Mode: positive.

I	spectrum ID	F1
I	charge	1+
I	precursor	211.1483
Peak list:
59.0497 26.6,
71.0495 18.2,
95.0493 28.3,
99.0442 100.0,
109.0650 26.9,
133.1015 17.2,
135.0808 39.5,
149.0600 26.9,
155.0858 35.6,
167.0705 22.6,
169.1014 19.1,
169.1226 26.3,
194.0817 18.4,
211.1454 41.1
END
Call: Best ion formula, uncertain: C16H19+. This spectrum alone may not be enough to confirm it. Some main peaks are unassigned, so the spectrum may be mixed. Retention 2.2 min.

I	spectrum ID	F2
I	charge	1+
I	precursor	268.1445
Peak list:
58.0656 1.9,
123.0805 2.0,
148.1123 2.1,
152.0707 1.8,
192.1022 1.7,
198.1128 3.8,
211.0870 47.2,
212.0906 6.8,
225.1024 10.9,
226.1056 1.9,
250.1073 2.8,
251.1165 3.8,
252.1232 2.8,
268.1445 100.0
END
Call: Candidate ion formulas, none certain: C16H18N3O+, score 0.92. The first would be C16H17N3O as [M+H]+. If C16H18N3O+: peaks explained: 225.1024 C14H13N2O+, 211.0870 C13H11N2O+, 148.1123 C10H14N+, 123.0805 C8H11O+. Retention 2.3 min.

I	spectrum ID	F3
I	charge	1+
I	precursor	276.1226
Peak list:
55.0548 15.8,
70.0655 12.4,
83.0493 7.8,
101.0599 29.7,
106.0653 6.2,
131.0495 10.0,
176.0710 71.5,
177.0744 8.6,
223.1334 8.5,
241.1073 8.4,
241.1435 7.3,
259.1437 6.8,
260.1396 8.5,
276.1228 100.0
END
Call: Ion formula C15H18NO4+; adduct and structure open. This scan alone may not settle the call. Retention 2.4 min.
Peak formulas, by exact mass: 55.0548 C4H7+; 70.0655 C4H8N+; 83.0493 C5H7O+; 101.0599 C5H9O2+; 106.0653 C7H8N+; 131.0495 C9H7O+; 176.0710 C10H10NO2+; 276.1228 C15H18NO4+ (precursor)

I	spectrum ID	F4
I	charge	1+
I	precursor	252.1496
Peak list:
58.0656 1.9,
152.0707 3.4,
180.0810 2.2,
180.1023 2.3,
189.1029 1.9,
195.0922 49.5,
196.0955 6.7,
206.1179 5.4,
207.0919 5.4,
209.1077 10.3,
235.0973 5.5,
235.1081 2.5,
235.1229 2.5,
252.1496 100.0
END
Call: Candidate ion formulas, none certain: C16H18N3+, score 0.94. The first would be C16H17N3 as [M+H]+. If C16H18N3+: main product ions: 235.1229 C16H15N2+, 209.1077 C14H13N2+, 207.0919 C14H11N2+, 195.0922 C13H11N2+, 180.0810 C13H10N+. Precursor loses C2H7N to 207.0919. Retention 2.4 min.

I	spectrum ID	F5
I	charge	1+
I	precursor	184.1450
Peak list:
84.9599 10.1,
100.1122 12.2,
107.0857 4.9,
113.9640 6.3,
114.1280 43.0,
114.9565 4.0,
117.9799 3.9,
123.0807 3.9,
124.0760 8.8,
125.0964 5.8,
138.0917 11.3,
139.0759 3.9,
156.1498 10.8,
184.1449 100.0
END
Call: Best ion formula, uncertain: C9H18N3O+. Retention 2.5 min.
Candidates for C9H17N3O [M+H]+, with the chance of each: 12% CCCCCC1C(=O)N=C(N)N1C (in silico); 88% something else
Peak formulas, by exact mass: 100.1122 C6H14N+ loss of C3H4N2O; 107.0857 C8H11+ loss of CH7N3O; 114.1280 C7H16N+ loss of C2H2N2O; 123.0807 C8H11O+ loss of CH7N3; 124.0760 C7H10NO+ loss of C2H8N2; 125.0964 C8H13O+ loss of CH5N3; 138.0917 C8H12NO+ loss of CH6N2; 156.1498 C8H18N3+ loss of CO; 184.1449 C9H18N3O+ (precursor)

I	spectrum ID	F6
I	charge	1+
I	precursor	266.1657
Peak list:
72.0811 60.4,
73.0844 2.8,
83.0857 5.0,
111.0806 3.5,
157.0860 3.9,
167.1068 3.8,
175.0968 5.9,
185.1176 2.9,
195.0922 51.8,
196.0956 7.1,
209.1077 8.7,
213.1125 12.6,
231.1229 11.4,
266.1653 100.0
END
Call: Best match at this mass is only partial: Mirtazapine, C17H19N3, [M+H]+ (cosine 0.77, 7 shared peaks). Candidate ion formulas, none certain: C17H20N3+, score 0.69. The first would be C17H19N3 as [M+H]+. If C17H20N3+: peaks explained: 209.1077 C14H13N2+, 195.0922 C13H11N2+, 83.0857 C6H11+, 72.0811 C4H10N+. Retention 2.6 min.

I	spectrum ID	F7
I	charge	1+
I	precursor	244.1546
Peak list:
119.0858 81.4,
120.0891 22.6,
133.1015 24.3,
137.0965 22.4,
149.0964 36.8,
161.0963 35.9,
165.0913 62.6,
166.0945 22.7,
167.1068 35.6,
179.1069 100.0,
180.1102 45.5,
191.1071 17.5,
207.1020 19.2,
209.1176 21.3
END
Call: Tentatively 12-hydroxyjasmonic acid, O=C(O)CC1CCC(=O)C1CC=CCCO or a related isomer (C12H18O4, [M+NH4]+). Retention 2.7 min.
Candidates for C12H18O4 [M+NH4]+, with the chance of each: 30% 12-hydroxyjasmonic acid, O=C(O)CC1CCC(=O)C1CC=CCCO; 4% C=C1CCC(CC(=O)O)C1(C)CCC(=O)O; 3% CC1(CC(=O)O)C=CCCC1(C)CC(=O)O; 63% something else
Peak formulas, by exact mass: 119.0858 C9H11+; 133.1015 C10H13+; 137.0965 C9H13O+; 149.0964 C10H13O+ loss of C2H9NO3; 161.0963 C11H13O+ loss of CH9NO3; 165.0913 C10H13O2+ loss of C2H9NO2; 167.1068 C10H15O2+ loss of C2H7NO2; 179.1069 C11H15O2+ loss of CH7NO2; 191.1071 C12H15O2+ loss of 2 H2O + NH3; 209.1176 C12H17O3+ loss of H2O + NH3

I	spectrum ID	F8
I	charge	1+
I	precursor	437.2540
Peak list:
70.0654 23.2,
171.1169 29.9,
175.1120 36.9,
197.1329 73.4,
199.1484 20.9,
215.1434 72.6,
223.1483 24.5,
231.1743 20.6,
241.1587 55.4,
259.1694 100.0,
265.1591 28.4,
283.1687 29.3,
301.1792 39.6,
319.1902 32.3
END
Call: Small ions: 171.1169 C13H15+, 70.0654 C4H8N+. Retention 2.7 min.

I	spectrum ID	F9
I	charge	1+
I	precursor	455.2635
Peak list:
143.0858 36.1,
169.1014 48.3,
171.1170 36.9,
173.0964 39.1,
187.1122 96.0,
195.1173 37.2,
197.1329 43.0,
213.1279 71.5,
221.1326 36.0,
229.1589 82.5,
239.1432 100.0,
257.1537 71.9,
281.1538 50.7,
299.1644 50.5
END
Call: Small ions: 171.1170 C13H15+, 169.1014 C13H13+, 143.0858 C11H11+. Retention 2.9 min.

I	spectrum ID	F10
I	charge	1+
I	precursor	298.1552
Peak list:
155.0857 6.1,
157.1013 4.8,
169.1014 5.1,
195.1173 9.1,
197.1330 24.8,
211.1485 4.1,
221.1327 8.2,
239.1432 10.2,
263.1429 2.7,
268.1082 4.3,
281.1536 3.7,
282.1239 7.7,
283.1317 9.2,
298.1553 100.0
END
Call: C17H20N3O2+; most likely C17H19N3O2 as [M+H]+. No structure assigned. Retention 2.9 min.
Peak formulas, by exact mass: 155.0857 C12H11+; 157.1013 C12H13+; 169.1014 C13H13+; 195.1173 C15H15+; 197.1330 C15H17+; 211.1485 C16H19+ loss of CHN3O2; 263.1429 C17H17N3+•; 268.1082 C15H14N3O2+ loss of C2H6; 281.1536 C17H19N3O+•; 282.1239 C16H16N3O2+ loss of CH4; 283.1317 C16H17N3O2+•; 298.1553 C17H20N3O2+ (precursor)

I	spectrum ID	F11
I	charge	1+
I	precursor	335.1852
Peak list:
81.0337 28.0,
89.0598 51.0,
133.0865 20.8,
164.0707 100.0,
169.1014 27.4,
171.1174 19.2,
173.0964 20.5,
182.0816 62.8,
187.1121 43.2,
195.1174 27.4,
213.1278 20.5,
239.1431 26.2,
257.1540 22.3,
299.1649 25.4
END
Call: Ion formula C19H27O5+; adduct and structure open. Retention 2.9 min.
Peak formulas, by exact mass: 81.0337 C5H5O+; 169.1014 C13H13+; 171.1174 C13H15+; 173.0964 C12H13O+; 187.1121 C13H15O+; 213.1278 C15H17O+; 239.1431 C17H19O+ loss of C2H8O4; 257.1540 C17H21O2+ loss of C2H6O3; 299.1649 C19H23O3+ loss of 2 H2O

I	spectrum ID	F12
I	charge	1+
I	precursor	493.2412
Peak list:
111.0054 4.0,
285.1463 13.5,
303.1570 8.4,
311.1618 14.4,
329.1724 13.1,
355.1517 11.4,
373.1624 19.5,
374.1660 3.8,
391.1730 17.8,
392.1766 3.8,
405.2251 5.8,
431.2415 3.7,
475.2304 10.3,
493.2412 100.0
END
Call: Precursor loses H2O to 475.2304. Retention 2.9 min.

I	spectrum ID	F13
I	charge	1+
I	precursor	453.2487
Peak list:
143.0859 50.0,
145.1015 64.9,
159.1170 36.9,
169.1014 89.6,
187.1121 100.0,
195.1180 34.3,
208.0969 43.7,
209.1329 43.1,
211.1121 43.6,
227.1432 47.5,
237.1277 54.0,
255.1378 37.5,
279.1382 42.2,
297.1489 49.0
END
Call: Small ions: 169.1014 C13H13+, 159.1170 C12H15+, 145.1015 C11H13+, 143.0859 C11H11+. Retention 2.9 min.

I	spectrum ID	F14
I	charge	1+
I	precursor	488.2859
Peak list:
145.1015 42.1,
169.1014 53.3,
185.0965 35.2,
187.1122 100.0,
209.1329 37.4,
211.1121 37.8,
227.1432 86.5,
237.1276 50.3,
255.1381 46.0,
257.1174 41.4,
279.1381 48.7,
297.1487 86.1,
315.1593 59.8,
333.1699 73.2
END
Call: Small ions: 169.1014 C13H13+, 145.1015 C11H13+. Retention 2.9 min.

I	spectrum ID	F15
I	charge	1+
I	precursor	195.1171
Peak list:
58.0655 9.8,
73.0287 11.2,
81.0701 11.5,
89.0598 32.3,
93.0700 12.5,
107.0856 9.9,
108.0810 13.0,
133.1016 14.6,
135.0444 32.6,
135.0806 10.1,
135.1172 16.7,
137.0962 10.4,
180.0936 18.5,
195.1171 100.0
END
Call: Best ion formula, uncertain: C15H15+. This spectrum alone may not be enough to confirm it. Retention 3.0 min.

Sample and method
Species: Homo sapiens
MS platform: Q Exactive
Study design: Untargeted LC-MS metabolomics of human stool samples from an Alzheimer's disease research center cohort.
Material: stool
Study: U19 Stanford ADRC Samples
